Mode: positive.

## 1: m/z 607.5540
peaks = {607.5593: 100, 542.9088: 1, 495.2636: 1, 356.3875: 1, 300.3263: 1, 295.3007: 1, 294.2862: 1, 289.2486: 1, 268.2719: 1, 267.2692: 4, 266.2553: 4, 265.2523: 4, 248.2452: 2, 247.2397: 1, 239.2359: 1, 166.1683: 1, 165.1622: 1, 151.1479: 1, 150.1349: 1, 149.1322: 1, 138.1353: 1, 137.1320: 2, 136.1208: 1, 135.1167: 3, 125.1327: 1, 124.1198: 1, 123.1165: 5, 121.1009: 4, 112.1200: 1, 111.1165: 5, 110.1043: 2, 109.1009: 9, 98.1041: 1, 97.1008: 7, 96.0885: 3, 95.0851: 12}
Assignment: Small ions: 151.1479 C11H19+, 149.1322 C11H17+, 137.1320 C10H17+, 135.1167 C10H15+, 125.1327 C9H17+, 123.1165 C9H15+, 121.1009 C9H13+, 111.1165 C8H15+, 109.1009 C8H13+, 97.1008 C7H13+, 95.0851 C7H11+. Ranked ion formulas (unconfirmed): C41H71N2O+, score 0.08. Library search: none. Observed at 4328 s.

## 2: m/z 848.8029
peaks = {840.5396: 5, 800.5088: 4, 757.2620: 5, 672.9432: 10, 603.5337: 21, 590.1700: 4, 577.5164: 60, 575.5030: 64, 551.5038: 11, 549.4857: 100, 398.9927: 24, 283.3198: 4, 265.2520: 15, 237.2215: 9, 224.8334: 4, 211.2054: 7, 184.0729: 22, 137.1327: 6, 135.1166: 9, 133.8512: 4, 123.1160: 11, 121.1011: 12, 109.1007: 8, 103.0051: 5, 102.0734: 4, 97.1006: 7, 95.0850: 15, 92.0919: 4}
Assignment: Ion formula probably C54H106NO5+. Observed at 4331 s.
Peak assignments: 577.5164 = C37H69O4+; 551.5038 = C35H67O4+; 549.4857 = C35H65O4+; 265.2520 = C18H33O+; 237.2215 = C16H29O+; 211.2054 = C14H27O+; 184.0729 = C9H12O4+•; 137.1327 = C10H17+; 135.1166 = C10H15+; 123.1160 = C9H15+; 121.1011 = C9H13+; 109.1007 = C8H13+; 97.1006 = C7H13+; 95.0850 = C7H11+

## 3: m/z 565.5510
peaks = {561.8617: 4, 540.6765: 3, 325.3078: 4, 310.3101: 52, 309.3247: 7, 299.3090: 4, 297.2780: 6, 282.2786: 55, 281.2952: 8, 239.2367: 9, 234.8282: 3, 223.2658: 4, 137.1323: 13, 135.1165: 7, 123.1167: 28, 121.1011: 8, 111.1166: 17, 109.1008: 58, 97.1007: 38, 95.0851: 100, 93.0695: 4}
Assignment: Small ions: 137.1323 C10H17+, 135.1165 C10H15+, 123.1167 C9H15+, 121.1011 C9H13+, 111.1166 C8H15+, 109.1008 C8H13+, 97.1007 C7H13+, 95.0851 C7H11+. Formula: undetermined. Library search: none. Observed at 4332 s.

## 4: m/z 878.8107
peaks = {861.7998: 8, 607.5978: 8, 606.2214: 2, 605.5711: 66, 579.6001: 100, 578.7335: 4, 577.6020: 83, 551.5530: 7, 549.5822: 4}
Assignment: Ion formula probably C55H108NO6+. A better scan would help confirm this. Observed at 4334 s.

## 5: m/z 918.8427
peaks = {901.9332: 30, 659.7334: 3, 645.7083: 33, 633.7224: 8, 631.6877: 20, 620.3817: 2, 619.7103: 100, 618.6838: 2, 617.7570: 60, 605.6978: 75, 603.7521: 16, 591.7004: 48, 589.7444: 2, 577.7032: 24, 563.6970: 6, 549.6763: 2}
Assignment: Ion formula probably C58H112NO6+. Observed at 4335 s.

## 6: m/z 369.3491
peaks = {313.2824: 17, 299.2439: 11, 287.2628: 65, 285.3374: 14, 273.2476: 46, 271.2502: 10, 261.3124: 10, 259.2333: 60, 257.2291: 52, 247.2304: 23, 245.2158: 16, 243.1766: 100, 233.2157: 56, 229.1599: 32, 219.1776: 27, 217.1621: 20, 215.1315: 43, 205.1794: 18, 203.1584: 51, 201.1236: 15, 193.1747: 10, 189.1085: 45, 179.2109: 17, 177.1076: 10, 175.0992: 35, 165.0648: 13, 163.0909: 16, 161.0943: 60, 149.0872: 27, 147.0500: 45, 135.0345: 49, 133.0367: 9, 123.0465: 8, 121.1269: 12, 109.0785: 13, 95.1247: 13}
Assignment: The ion is C27H45+. A better scan would help confirm this. Some main peaks are unassigned, so the spectrum may be mixed. Observed at 4336 s.

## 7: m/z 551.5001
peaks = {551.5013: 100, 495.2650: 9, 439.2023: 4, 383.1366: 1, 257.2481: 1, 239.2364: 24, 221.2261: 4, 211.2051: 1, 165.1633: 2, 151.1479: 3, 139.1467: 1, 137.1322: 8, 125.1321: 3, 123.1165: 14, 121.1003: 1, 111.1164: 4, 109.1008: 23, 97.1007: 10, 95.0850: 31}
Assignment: The ion is C35H67O4+. Observed at 4339 s.
Peak assignments: 551.5013 = precursor; 239.2364 = C16H31O+; 221.2261 = C16H29+; 165.1633 = C12H21+; 151.1479 = C11H19+; 137.1322 = C10H17+; 125.1321 = C9H17+; 123.1165 = C9H15+; 111.1164 = C8H15+; 109.1008 = C8H13+; 97.1007 = C7H13+; 95.0850 = C7H11+

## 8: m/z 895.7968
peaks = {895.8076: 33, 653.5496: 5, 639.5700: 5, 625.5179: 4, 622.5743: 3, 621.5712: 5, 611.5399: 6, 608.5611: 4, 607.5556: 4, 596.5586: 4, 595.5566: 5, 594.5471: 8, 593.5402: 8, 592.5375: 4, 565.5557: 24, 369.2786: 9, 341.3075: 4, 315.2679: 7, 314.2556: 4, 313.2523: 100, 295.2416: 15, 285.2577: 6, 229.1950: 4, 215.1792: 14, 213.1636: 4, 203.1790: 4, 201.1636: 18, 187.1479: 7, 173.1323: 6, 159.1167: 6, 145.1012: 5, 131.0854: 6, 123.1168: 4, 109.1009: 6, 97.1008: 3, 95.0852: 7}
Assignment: Small ions: 173.1323 C13H17+, 159.1167 C12H15+, 131.0854 C10H11+, 109.1009 C8H13+, 95.0852 C7H11+. Formula: undetermined. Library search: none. Observed at 4341 s.

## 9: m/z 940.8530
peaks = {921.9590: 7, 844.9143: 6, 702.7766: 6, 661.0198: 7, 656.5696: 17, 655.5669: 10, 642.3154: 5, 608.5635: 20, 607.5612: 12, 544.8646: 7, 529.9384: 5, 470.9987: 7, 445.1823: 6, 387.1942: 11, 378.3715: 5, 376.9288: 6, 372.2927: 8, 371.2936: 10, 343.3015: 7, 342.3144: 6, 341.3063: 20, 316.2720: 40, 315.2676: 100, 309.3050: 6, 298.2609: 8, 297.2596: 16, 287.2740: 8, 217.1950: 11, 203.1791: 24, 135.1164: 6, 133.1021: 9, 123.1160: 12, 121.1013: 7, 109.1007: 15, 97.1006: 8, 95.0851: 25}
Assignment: Small ions: 135.1164 C10H15+, 123.1160 C9H15+, 121.1013 C9H13+, 109.1007 C8H13+, 97.1006 C7H13+, 95.0851 C7H11+. Formula: undetermined. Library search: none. Observed at 4344 s.

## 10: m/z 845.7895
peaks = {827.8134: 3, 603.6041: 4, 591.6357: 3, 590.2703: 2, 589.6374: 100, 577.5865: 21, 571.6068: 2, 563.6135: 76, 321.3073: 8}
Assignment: Ion formula probably C55H105O5+. A better scan would help confirm this. Observed at 4348 s.

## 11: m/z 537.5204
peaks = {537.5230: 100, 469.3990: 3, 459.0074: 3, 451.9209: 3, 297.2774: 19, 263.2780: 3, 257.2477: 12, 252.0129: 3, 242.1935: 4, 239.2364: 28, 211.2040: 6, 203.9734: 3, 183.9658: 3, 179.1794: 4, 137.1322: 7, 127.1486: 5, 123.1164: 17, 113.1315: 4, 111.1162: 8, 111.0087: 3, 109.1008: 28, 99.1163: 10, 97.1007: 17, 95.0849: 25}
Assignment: Ranked ion formulas (unconfirmed): C35H69O3+, score 0.86. The first would be C35H68O3 as [M+H]+. If C35H69O3+: fragment formulas: 297.2774 C19H37O2+, 257.2477 C16H33O2+, 239.2364 C16H31O+, 179.1794 C13H23+, 137.1322 C10H17+, 127.1486 C9H19+, 123.1164 C9H15+, 113.1315 C8H17+, 111.1162 C8H15+, 109.1008 C8H13+, 99.1163 C7H15+, 97.1007 C7H13+, 95.0849 C7H11+. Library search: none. Observed at 4350 s.

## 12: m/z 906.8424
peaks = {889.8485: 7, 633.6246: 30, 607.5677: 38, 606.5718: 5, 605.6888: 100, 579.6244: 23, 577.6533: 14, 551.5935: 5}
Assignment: The ion is C57H112NO6+. Observed at 4351 s.

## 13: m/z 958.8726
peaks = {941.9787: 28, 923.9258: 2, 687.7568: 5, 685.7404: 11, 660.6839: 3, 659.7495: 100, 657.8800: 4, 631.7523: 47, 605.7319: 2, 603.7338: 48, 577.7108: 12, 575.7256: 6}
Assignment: Ion formula probably C61H116NO6+. A better scan would help confirm this. Observed at 4352 s.

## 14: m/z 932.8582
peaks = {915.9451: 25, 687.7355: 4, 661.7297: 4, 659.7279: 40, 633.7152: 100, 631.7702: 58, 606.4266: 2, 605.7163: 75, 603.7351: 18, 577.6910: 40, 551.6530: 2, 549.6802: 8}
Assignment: Ion formula probably C59H114NO6+. A better scan would help confirm this. Observed at 4355 s.

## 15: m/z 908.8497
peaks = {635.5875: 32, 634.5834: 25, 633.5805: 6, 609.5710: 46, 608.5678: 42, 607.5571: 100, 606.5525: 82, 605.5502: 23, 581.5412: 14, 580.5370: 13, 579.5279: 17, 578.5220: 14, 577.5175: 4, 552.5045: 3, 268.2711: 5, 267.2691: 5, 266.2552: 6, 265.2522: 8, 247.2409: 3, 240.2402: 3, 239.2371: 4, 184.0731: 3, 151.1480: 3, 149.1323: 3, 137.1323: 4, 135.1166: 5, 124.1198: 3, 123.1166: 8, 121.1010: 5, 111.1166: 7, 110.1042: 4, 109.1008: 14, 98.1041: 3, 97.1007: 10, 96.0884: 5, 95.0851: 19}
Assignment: The ion is C57H112NO6+. What was isolated is the M+2 isotope of that ion. Observed at 4355 s.

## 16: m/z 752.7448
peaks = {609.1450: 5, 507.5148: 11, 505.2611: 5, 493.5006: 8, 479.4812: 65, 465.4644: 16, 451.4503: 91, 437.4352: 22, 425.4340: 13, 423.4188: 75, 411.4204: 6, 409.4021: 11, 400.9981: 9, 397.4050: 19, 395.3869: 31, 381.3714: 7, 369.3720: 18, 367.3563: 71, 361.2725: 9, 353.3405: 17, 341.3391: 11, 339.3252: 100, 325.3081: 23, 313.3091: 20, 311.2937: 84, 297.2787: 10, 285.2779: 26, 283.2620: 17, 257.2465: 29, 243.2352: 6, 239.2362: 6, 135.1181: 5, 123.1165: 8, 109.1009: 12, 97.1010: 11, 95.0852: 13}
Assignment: Likely formula C48H94O4 ([M+NH4]+, ion C48H98NO4+). Observed at 4355 s.
Peak assignments: 507.5148 = C34H67O2+; 479.4812 = C32H63O2+; 465.4644 = C31H61O2+; 451.4503 = C30H59O2+; 437.4352 = C29H57O2+; 425.4340 = C28H57O2+; 423.4188 = C28H55O2+; 411.4204 = C27H55O2+; 409.4021 = C27H53O2+; 397.4050 = C26H53O2+; 395.3869 = C26H51O2+; 381.3714 = C25H49O2+; 369.3720 = C24H49O2+; 367.3563 = C24H47O2+; 353.3405 = C23H45O2+; 339.3252 = C22H43O2+; 313.3091 = C20H41O2+; 311.2937 = C20H39O2+; 297.2787 = C19H37O2+; 285.2779 = C18H37O2+; 283.2620 = C18H35O2+; 257.2465 = C16H33O2+; 239.2362 = C16H31O+; 123.1165 = C9H15+; 109.1009 = C8H13+; 97.1010 = C7H13+; 95.0852 = C7H11+

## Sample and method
Organism: Homo sapiens
Instrument: LTQ Orbitrap Velos
Preparation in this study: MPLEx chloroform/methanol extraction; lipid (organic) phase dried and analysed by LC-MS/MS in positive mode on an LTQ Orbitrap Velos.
Run details: material: Calu-3 2B4 cells; treatment: mock infection; time: 3 hours; method: lipidomics, positive mode
Title: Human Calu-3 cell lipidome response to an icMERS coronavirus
